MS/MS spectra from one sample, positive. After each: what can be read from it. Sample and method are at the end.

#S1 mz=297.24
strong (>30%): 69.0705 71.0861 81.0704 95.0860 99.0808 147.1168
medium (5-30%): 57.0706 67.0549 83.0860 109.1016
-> Small ions: 95.0860 C7H11+, 83.0860 C6H11+, 81.0704 C6H9+, 71.0861 C5H11+, 69.0705 C5H9+, 67.0549 C5H7+, 57.0706 C4H9+. RT = 6.1 min

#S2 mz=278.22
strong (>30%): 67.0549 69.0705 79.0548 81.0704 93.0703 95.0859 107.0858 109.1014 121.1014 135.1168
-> Best ion formula, uncertain: C18H29O2+. What was isolated is the M+1 isotope of that ion. Confidence 0.74. RT = 6.2 min

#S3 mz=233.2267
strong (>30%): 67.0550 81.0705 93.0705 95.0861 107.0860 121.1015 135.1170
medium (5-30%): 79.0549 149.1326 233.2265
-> Small ions: 149.1326 C11H17+, 135.1170 C10H15+, 107.0860 C8H11+, 95.0861 C7H11+, 93.0705 C7H9+, 81.0705 C6H9+, 79.0549 C6H7+, 67.0550 C5H7+. RT = 6.3 min

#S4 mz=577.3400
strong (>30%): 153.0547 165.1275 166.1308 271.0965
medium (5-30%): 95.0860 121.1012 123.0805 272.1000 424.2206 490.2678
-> Small ions: 95.0860 C7H11+. RT = 6.2 min

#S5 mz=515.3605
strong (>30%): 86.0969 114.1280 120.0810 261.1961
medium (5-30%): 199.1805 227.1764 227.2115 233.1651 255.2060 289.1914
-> Small ions: 120.0810 C8H10N+, 114.1280 C7H16N+, 86.0969 C5H12N+. Often a marker: 120.0810 (phenylalanine immonium), 86.0969 (leucine or isoleucine immonium); isomers are possible. RT = 6.4 min

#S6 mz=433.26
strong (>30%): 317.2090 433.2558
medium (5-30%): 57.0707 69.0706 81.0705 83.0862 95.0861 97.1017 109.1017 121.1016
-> Small ions: 109.1017 C8H13+, 97.1017 C7H13+, 95.0861 C7H11+, 83.0862 C6H11+, 81.0705 C6H9+, 69.0706 C5H9+, 57.0707 C4H9+. RT = 6.3 min

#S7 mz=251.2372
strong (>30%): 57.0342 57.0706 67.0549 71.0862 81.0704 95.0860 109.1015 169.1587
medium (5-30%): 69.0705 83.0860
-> Small ions: 109.1015 C8H13+, 95.0860 C7H11+, 83.0860 C6H11+, 81.0704 C6H9+, 71.0862 C5H11+, 69.0705 C5H9+, 67.0549 C5H7+, 57.0706 C4H9+, 57.0342 C3H5O+. RT = 6.3 min

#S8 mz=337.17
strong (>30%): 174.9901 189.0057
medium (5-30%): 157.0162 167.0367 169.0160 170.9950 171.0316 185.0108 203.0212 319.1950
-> Reads as nickel adduct ion (NiC15H35O2S+). Confidence 0.66. RT = 6.1 min

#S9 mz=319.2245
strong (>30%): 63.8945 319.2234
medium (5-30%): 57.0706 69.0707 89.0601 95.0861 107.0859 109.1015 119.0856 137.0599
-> Small ions: 119.0856 C9H11+, 109.1015 C8H13+, 107.0859 C8H11+, 95.0861 C7H11+, 89.0601 C4H9O2+, 69.0707 C5H9+, 57.0706 C4H9+. Often a marker: 89.0601 (polyethylene glycol unit); isomers are possible. RT = 6.4 min

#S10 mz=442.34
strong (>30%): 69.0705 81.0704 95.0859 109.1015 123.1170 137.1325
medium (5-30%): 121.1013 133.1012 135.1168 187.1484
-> Likely formula C29H44O3 ([M+H]+, ion C29H45O3+). What was isolated is the M+1 isotope of that ion. Confidence 0.73. RT = 6.4 min

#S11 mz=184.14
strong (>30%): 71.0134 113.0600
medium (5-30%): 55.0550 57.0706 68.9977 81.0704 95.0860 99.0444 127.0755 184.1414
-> Likely formula C11H18O2 ([M+H]+, ion C11H19O2+). What was isolated is the M+1 isotope of that ion. Confidence 0.85. RT = 6.3 min

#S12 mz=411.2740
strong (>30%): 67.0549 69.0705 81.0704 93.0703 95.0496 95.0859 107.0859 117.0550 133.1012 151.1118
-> Small ions: 133.1012 C10H13+, 117.0550 C5H9O3+, 107.0859 C8H11+, 95.0859 C7H11+, 93.0703 C7H9+, 81.0704 C6H9+, 69.0705 C5H9+, 67.0549 C5H7+. RT = 6.2 min

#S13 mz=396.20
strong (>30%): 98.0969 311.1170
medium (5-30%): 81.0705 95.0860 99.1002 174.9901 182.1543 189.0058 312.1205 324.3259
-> Small ions: 98.0969 C6H12N+, 95.0860 C7H11+, 81.0705 C6H9+. RT = 6.1 min

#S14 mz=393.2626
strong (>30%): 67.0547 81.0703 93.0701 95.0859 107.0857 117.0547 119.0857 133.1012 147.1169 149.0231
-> Small ions: 147.1169 C11H15+, 133.1012 C10H13+, 119.0857 C9H11+, 117.0547 C5H9O3+, 107.0857 C8H11+, 95.0859 C7H11+, 93.0701 C7H9+, 81.0703 C6H9+, 67.0547 C5H7+. RT = 6.4 min

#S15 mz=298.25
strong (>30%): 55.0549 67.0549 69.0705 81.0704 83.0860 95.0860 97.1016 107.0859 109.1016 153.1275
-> Small ions: 109.1016 C8H13+, 107.0859 C8H11+, 97.1016 C7H13+, 95.0860 C7H11+, 83.0860 C6H11+, 81.0704 C6H9+, 69.0705 C5H9+, 67.0549 C5H7+, 55.0549 C4H7+. RT = 6.3 min

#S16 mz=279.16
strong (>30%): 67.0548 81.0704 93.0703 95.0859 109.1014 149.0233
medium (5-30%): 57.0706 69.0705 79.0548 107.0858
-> Small ions: 109.1014 C8H13+, 107.0858 C8H11+, 95.0859 C7H11+, 93.0703 C7H9+, 81.0704 C6H9+, 79.0548 C6H7+, 69.0705 C5H9+, 67.0548 C5H7+, 57.0706 C4H9+. RT = 6.0 min

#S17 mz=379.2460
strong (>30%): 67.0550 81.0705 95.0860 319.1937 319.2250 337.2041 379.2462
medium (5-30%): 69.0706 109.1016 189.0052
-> Small ions: 109.1016 C8H13+, 95.0860 C7H11+, 81.0705 C6H9+, 69.0706 C5H9+, 67.0550 C5H7+. RT = 6.1 min

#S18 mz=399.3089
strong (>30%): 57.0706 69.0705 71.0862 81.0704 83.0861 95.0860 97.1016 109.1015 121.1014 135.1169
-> Small ions: 135.1169 C10H15+, 109.1015 C8H13+, 97.1016 C7H13+, 95.0860 C7H11+, 83.0861 C6H11+, 81.0704 C6H9+, 71.0862 C5H11+, 69.0705 C5H9+, 57.0706 C4H9+. RT = 6.3 min

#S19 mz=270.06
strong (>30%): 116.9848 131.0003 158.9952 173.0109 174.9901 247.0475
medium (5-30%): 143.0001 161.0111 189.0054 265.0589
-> Unassigned. RT = 6.2 min

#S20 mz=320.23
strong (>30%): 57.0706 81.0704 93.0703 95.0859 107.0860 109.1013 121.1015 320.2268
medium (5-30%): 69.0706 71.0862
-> Small ions: 109.1013 C8H13+, 107.0860 C8H11+, 95.0859 C7H11+, 93.0703 C7H9+, 81.0704 C6H9+, 71.0862 C5H11+, 69.0706 C5H9+, 57.0706 C4H9+. RT = 6.3 min

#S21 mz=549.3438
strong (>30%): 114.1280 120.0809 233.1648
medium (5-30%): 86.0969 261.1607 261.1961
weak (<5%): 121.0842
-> Small ions: 120.0809 C8H10N+, 114.1280 C7H16N+, 86.0969 C5H12N+. Often a marker: 120.0809 (phenylalanine immonium), 86.0969 (leucine or isoleucine immonium); isomers are possible. RT = 6.3 min

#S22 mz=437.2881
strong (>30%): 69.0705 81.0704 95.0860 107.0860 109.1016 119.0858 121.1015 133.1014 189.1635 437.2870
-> Small ions: 133.1014 C10H13+, 119.0858 C9H11+, 109.1016 C8H13+, 107.0860 C8H11+, 95.0860 C7H11+, 81.0704 C6H9+, 69.0705 C5H9+. RT = 6.4 min

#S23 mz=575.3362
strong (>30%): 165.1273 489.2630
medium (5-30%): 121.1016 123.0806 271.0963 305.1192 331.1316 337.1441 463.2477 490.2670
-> Not annotated. RT = 6.0 min

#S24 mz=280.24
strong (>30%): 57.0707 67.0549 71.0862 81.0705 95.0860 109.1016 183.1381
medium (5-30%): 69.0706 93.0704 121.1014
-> Small ions: 109.1016 C8H13+, 95.0860 C7H11+, 93.0704 C7H9+, 81.0705 C6H9+, 71.0862 C5H11+, 69.0706 C5H9+, 67.0549 C5H7+, 57.0707 C4H9+. RT = 6.3 min

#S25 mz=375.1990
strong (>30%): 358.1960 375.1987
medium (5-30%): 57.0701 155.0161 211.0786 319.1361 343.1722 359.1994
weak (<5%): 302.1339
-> Small ions: 57.0701 C4H9+. RT = 6.4 min

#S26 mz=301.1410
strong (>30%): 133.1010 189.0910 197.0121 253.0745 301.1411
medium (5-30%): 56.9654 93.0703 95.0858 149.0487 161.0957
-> Small ions: 133.1010 C10H13+, 95.0858 C7H11+, 93.0703 C7H9+. RT = 6.0 min

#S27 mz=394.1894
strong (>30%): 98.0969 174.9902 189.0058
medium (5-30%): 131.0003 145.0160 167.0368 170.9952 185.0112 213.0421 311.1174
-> Reads as metal adduct ion. Confidence 0.60. RT = 6.3 min

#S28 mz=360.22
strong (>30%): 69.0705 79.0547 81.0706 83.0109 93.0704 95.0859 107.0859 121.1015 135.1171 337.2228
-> Small ions: 135.1171 C10H15+, 107.0859 C8H11+, 95.0859 C7H11+, 93.0704 C7H9+, 81.0706 C6H9+, 79.0547 C6H7+, 69.0705 C5H9+. RT = 6.2 min

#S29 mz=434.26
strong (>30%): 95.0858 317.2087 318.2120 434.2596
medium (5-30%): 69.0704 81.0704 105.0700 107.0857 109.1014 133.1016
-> Best ion formula, uncertain: C23H38NaO6+. RT = 6.2 min

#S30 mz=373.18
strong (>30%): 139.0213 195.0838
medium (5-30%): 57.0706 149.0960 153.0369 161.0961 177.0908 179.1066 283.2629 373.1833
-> Small ions: 57.0706 C4H9+. RT = 6.4 min

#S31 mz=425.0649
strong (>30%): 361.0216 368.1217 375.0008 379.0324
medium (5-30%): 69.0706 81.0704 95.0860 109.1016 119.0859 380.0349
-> Small ions: 119.0859 C9H11+, 109.1016 C8H13+, 95.0860 C7H11+, 81.0704 C6H9+, 69.0706 C5H9+. RT = 6.1 min

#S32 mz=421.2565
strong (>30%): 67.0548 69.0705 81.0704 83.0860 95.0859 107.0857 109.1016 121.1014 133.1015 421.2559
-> Small ions: 133.1015 C10H13+, 109.1016 C8H13+, 107.0857 C8H11+, 95.0859 C7H11+, 83.0860 C6H11+, 81.0704 C6H9+, 69.0705 C5H9+, 67.0548 C5H7+. RT = 6.2 min

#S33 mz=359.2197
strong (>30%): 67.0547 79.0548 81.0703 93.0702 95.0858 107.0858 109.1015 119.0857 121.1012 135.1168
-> Small ions: 135.1168 C10H15+, 119.0857 C9H11+, 109.1015 C8H13+, 107.0858 C8H11+, 95.0858 C7H11+, 93.0702 C7H9+, 81.0703 C6H9+, 79.0548 C6H7+, 67.0547 C5H7+. RT = 6.2 min

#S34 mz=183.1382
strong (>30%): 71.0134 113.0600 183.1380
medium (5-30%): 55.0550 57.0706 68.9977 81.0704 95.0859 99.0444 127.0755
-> Small ions: 95.0859 C7H11+, 81.0704 C6H9+, 71.0134 C3H3O2+, 57.0706 C4H9+, 55.0550 C4H7+. RT = 6.3 min

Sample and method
Sample origin: Euphorbiaceae
MS platform: Q-Exactive Plus
Preparation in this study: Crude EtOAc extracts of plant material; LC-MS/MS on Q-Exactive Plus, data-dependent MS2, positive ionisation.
Setting: New Caledonia
Method: Q-Exactive Plus, ddMS2, positive mode
Material: plant crude extract
Extract: ethyl acetate
Dataset: New Caledonian Euphorbiaceae part2
